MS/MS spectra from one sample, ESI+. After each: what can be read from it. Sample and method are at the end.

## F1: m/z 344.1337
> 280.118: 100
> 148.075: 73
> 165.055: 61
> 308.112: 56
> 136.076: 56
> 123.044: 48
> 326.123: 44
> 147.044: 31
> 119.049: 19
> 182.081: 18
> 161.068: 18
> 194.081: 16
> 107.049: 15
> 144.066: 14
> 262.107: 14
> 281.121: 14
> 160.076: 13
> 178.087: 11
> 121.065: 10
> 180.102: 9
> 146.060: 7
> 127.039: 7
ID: Likely N-Fructosyl tyrosine, O=C(O)C(Cc1ccc(O)cc1)NCC1(O)OC(CO)C(O)C1O or a close isomer (C15H21NO8, [M+H]+). Class: Carboxylic acids and derivatives. tR 0.3 min.
Peak formulas, by exact mass: m/z 107.049 C7H7O+ | m/z 119.049 C8H7O+ | m/z 121.065 C8H9O+ | m/z 123.044 C7H7O2+ | m/z 127.039 C6H7O3+ | m/z 136.076 C8H10NO+ | m/z 144.066 C6H10NO3+ | m/z 146.060 C9H8NO+ | m/z 147.044 C9H7O2+ | m/z 148.075 C9H10NO+ | m/z 160.076 C10H10NO+ | m/z 165.055 C9H9O3+ | m/z 178.087 C10H12NO2+ | m/z 180.102 C10H14NO2+ | m/z 182.081 C9H12NO3+ | m/z 194.081 C10H12NO3+ | m/z 262.107 C14H16NO4+ loss of CH6O4 | m/z 280.118 C14H18NO5+ loss of CH2O2 + H2O | m/z 308.112 C15H18NO6+ loss of 2 H2O | m/z 326.123 C15H20NO7+ loss of H2O
Chance of each structure for C15H21NO8 [M+H]+: N-(1-deoxy-fructopyranos-1-yl)-tyrosine betaine, O=C(O)C(Cc1ccc(O)cc1)NCC1(O)OCC(O)C(O)C1O (16%) | N-Fructosyl tyrosine, O=C(O)C(Cc1ccc(O)cc1)NCC1(O)OC(CO)C(O)C1O (16%) | O=C(O)C(Cc1ccc(O)cc1)NCC(=O)C(O)C(O)C(O)CO (4%) | not listed (64%)

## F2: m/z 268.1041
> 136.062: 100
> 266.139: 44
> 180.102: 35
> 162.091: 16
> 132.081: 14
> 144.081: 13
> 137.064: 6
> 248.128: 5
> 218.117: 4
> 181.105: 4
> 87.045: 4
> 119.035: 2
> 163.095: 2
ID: [M+H]+ of C10H13N5O4; a weak lead is Adenosine, Nc1ncnc2c1ncn2C1OC(CO)C(O)C1O or something close to it. tR 0.4 min.
Peak formulas, by exact mass: m/z 136.062 C5H6N5+
Chance of each structure for C10H13N5O4 [M+H]+: Adenosine, Nc1ncnc2c1ncn2C1OC(CO)C(O)C1O (23%) | 2-(hydroxymethyl)-5-(2-imino-1H-purin-9-yl)oxolane-3,4-diol, N=c1nc2c(c[nH]1)ncn2C1OC(CO)C(O)C1O (6%) | not listed (71%)

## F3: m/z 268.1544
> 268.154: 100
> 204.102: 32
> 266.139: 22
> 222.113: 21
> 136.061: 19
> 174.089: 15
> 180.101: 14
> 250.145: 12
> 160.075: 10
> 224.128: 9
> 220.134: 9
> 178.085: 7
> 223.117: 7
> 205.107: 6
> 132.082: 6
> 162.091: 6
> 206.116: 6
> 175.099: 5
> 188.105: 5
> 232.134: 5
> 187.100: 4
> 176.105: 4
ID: Ion C14H22NO4+, likely [M+H]+ of C14H21NO4; structure open. tR 0.4 min.
Peak formulas, by exact mass: m/z 136.061 C4H10NO4+ | m/z 162.091 C10H12NO+ | m/z 175.099 C11H13NO+• | m/z 180.101 C10H14NO2+ loss of C4H8O2 | m/z 187.100 C12H13NO+• | m/z 204.102 C12H14NO2+ loss of C2H8O2 | m/z 220.134 C13H18NO2+ loss of CH4O2 | m/z 222.113 C12H16NO3+ loss of C2H6O | m/z 224.128 C12H18NO3+ loss of C2H4O | m/z 232.134 C14H18NO2+ loss of 2 H2O | m/z 250.145 C14H20NO3+ loss of H2O | m/z 268.154 C14H22NO4+ precursor

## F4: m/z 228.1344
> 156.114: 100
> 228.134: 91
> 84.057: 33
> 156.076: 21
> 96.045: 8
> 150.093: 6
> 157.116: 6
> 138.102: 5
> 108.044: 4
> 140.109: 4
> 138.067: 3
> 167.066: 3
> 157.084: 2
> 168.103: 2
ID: Fragments with one fitting formula: 156.114 C7H14N3O+, 96.045 C5H6NO+. Candidate ion formulas, none certain: C10H18N3O3+ 0.50. tR 0.5 min.

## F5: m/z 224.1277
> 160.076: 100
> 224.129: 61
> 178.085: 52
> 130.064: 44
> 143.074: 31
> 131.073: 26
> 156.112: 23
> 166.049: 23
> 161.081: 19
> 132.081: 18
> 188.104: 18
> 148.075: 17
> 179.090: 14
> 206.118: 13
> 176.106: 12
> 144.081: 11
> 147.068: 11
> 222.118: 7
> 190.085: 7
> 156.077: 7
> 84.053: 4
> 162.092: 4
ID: Mass differences fit C2H6O to 178.085. Fragments with one fitting formula: 156.077 C6H10N3O2+, 148.075 C9H10NO+, 132.081 C9H10N+. tR 0.5 min.

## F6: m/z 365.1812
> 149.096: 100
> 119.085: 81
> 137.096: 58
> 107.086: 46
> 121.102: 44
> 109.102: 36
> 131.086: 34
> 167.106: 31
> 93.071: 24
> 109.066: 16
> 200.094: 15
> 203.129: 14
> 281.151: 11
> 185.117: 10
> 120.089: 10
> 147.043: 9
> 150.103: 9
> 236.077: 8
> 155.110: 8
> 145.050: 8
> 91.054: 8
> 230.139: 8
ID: Ion C16H29O9+, likely [M+H]+ of C16H28O9; structure open. tR 0.5 min.
Peak formulas, by exact mass: m/z 91.054 C7H7+ | m/z 107.086 C8H11+ | m/z 109.066 C7H9O+ | m/z 109.102 C8H13+ | m/z 119.085 C9H11+ | m/z 121.102 C9H13+ | m/z 131.086 C10H11+ | m/z 137.096 C9H13O+ | m/z 145.050 C6H9O4+ | m/z 149.096 C10H13O+ | m/z 167.106 C10H15O2+ | m/z 185.117 C10H17O3+

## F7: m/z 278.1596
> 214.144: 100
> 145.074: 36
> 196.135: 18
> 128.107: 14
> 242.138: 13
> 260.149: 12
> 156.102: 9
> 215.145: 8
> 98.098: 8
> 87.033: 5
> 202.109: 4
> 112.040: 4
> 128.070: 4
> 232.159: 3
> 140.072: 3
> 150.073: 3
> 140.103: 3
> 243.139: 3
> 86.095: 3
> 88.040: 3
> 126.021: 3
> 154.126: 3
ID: Mass differences fit H2O to 260.149, 2 H2O to 242.138, CH2O2 + H2O to 214.144. Candidate ion formulas, none certain: C12H24NO6+ 0.83. Top candidate: [M+H]+ of C12H23NO6. Under C12H24NO6+: fragments: 260.149 C12H22NO5+, 214.144 C11H20NO3+, 156.102 C8H14NO2+, 128.107 C7H14NO+, 98.098 C6H12N+. tR 0.5 min.

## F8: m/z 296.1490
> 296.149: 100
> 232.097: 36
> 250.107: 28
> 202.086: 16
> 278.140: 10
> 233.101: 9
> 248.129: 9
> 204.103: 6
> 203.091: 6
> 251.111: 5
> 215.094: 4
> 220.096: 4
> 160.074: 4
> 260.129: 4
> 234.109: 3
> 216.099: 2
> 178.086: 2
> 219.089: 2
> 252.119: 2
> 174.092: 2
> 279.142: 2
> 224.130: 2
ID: Mass differences fit H2O to 278.140, C2H6O to 250.107. tR 0.6 min.

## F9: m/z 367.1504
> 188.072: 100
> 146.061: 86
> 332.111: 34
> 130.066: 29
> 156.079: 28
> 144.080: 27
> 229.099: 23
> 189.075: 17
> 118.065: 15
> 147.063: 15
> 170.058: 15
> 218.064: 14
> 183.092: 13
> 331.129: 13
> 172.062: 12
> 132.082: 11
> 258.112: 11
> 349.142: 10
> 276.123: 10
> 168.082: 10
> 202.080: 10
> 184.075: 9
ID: Best ion formula, uncertain: C17H23N2O7+. This spectrum alone may not be enough to confirm it. tR 0.9 min.

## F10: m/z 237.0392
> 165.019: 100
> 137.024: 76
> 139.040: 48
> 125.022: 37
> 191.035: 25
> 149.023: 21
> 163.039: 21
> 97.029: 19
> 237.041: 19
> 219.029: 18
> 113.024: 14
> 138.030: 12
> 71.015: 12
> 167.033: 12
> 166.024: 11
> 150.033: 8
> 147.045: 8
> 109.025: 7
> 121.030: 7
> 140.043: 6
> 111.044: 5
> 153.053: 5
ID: Best ion formula, uncertain: C11H9O6+. tR 1.3 min.
Peak formulas, by exact mass: m/z 97.029 C5H5O2+ | m/z 113.024 C5H5O3+ | m/z 137.024 C7H5O3+ | m/z 139.040 C7H7O3+ loss of C4H2O3 | m/z 149.023 C8H5O3+ loss of C3H4O3 | m/z 163.039 C9H7O3+ loss of C2H2O3 | m/z 165.019 C8H5O4+ loss of C3H4O2 | m/z 191.035 C10H7O4+ loss of CH2O2 | m/z 219.029 C11H7O5+ loss of H2O | m/z 237.041 C11H9O6+ precursor
Chance of each structure for C11H8O6 [M+H]+: O=c1ccoc(Cc2occc(=O)c2O)c1O (in silico) (15%) | not listed (85%)

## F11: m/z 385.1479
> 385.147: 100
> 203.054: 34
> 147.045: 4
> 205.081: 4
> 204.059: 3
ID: [M+Na]+ of C16H26O9; a weak lead is CC1=C(COC2OC(CO)C(O)C(O)C2O)C(C(CO)C(=O)O)CC1 or something close to it. tR 1.5 min.

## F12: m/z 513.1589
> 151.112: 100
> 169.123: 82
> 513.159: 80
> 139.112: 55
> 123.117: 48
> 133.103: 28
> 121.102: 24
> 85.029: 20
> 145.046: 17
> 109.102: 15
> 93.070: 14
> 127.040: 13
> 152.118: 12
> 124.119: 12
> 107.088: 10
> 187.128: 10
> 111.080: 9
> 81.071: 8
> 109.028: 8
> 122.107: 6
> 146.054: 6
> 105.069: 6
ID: Fragments with one fitting formula: 151.112 C10H15O+, 139.112 C9H15O+, 123.117 C9H15+, 121.102 C9H13+, 109.028 C6H5O2+, 93.070 C7H9+. tR 1.6 min.

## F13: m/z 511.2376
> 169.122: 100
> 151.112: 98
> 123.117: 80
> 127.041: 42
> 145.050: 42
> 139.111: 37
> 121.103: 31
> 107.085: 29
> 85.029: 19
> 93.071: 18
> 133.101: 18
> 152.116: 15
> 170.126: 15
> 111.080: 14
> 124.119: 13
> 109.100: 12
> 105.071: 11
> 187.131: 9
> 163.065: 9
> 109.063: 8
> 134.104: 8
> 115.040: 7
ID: Fragments with one fitting formula: 169.122 C10H17O2+, 151.112 C10H15O+, 145.050 C6H9O4+, 139.111 C9H15O+, 123.117 C9H15+, 107.085 C8H11+, 85.029 C4H5O2+. tR 1.6 min.

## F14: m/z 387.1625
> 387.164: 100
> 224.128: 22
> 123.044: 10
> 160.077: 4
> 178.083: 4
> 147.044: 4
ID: Fragments with one fitting formula: 123.044 C7H7O2+. tR 1.8 min.

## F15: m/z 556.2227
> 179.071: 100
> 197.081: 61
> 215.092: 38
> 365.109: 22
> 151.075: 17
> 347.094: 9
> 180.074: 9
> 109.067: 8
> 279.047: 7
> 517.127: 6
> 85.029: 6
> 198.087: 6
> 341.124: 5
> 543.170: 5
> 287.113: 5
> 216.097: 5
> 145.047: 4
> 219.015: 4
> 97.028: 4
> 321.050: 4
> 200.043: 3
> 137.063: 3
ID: Ion C22H38NO15+, likely [M+NH4]+ of C22H34O15; structure open. tR 2.1 min.
Peak formulas, by exact mass: m/z 85.029 C4H5O2+ | m/z 151.075 C9H11O2+ | m/z 179.071 C10H11O3+ | m/z 197.081 C10H13O4+ | m/z 215.092 C10H15O5+ | m/z 287.113 C13H19O7+ | m/z 365.109 C14H21O11+

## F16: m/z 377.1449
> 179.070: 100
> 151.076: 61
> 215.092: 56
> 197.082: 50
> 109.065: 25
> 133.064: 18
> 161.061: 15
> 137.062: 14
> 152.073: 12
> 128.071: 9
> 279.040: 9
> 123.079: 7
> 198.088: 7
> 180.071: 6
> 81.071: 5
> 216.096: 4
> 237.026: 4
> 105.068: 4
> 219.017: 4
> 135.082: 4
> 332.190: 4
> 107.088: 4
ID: [M+H]+ of C16H24O10; a weak lead is loganic acid, CC1C(O)CC2C(C(=O)O)=COC(OC3OC(CO)C(O)C(O)C3O)C21 or something close to it. Class: Prenol lipids. tR 2.1 min.
Peak formulas, by exact mass: m/z 109.065 C7H9O+ | m/z 133.064 C9H9O+ | m/z 151.076 C9H11O2+ | m/z 179.070 C10H11O3+ | m/z 197.082 C10H13O4+ | m/z 215.092 C10H15O5+
Chance of each structure for C16H24O10 [M+H]+: loganic acid, CC1C(O)CC2C(C(=O)O)=COC(OC3OC(CO)C(O)C(O)C3O)C21 (47%) | Adoxosidic acid, O=C(O)C1=COC(OC2OC(CO)C(O)C(O)C2O)C2C(CO)CCC12 (3%) | not listed (50%)

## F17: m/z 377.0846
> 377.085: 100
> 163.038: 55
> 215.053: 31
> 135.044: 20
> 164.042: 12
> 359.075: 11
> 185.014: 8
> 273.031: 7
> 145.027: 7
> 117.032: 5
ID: Composition C16H18NaO9+; not identified further. tR 2.2 min.

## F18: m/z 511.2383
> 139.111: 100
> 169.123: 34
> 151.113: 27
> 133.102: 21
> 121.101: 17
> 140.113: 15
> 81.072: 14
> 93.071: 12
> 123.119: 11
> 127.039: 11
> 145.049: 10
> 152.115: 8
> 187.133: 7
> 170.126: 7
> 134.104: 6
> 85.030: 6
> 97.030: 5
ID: Fragments with one fitting formula: 169.123 C10H17O2+, 127.039 C6H7O3+, 121.101 C9H13+. tR 2.6 min.

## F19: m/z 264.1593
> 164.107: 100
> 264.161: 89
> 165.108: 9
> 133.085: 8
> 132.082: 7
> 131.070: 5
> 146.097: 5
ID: Ion C15H22NO3+, likely [M+H]+ of C15H21NO3; structure open. tR 2.7 min.
Peak formulas, by exact mass: m/z 131.070 C6H11O3+ | m/z 132.082 C9H10N+ | m/z 146.097 C10H12N+ | m/z 164.107 C10H14NO+ | m/z 264.161 C15H22NO3+ precursor

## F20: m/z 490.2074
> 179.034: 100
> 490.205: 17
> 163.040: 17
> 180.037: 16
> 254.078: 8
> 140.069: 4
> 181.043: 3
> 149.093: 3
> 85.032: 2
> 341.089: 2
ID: Best ion formula, uncertain: C25H32NO9+. tR 2.9 min.
Peak formulas, by exact mass: m/z 163.040 C9H7O3+ | m/z 179.034 C9H7O4+ | m/z 490.205 C25H32NO9+ precursor

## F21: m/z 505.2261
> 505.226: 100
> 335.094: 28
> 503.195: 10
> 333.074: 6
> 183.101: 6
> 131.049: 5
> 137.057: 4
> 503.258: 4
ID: Best ion formula, uncertain: C21H38NaO12+. tR 3.1 min.
Peak formulas, by exact mass: m/z 131.049 C9H7O+ | m/z 137.057 C6H10NaO2+ | m/z 183.101 C10H15O3+ | m/z 335.094 C11H20NaO10+ | m/z 505.226 C21H38NaO12+ precursor
Chance of each structure for C21H38O12 [M+Na]+: CC(C)(O)C1CCC(C)(OC2OC(COC3OCC(O)C(O)C3O)C(O)C(O)C2O)C(O)C1 (11%) | not listed (89%)

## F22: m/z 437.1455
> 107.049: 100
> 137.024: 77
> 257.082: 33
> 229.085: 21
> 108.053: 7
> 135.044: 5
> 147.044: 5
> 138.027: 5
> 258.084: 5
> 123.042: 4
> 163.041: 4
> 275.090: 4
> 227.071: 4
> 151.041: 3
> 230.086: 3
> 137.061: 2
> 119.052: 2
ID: Best ion formula, uncertain: C21H25O10+. tR 3.1 min.
Peak formulas, by exact mass: m/z 107.049 C7H7O+ | m/z 135.044 C8H7O2+ | m/z 137.024 C7H5O3+ | m/z 147.044 C9H7O2+ | m/z 257.082 C15H13O4+

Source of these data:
Source given for the study: food fermentation metagenome
MS platform: maXis
Study design: Global FoodOmics study of food samples including chocolate, tea, egg, dairy and others from a plate of fermented or ethanol-extracted foods. Runs are different food items analysed by LC-MS/MS, plus solvent blanks and standards. The design is a survey of food types rather than a treatment comparison.
Method: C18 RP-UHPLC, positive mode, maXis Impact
Food item: relief tonics
Extract: ethanol
Material: plant
Study: GFOP - Food - Plate6 chocolate tea egg
MassIVE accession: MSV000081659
